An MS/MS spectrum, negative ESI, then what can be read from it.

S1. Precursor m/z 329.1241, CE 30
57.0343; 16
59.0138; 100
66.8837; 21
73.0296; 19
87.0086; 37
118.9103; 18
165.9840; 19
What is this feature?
Ion formula probably C15H21O8-. The spectrum may be mixed. tR 509 s.
Peak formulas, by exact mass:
  m/z 87.0086 C3H3O3-
  m/z 73.0296 C3H5O2-
  m/z 59.0138 C2H3O2-
  m/z 57.0343 C3H5O-

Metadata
Organism or sample type: Caenorhabditis elegans
MS platform: Thermo Orbitrap ID-X Tribrid
Preparation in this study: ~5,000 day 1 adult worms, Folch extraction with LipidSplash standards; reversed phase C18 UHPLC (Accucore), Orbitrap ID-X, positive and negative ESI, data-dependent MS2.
This injection: genotype: osm-8(dr170) mutant; method: negative mode lipidomics, C18; material: whole worms (day 1 adults); time: day 1 adult; medium: NGM plates with OP50, 51 mM NaCl
Project: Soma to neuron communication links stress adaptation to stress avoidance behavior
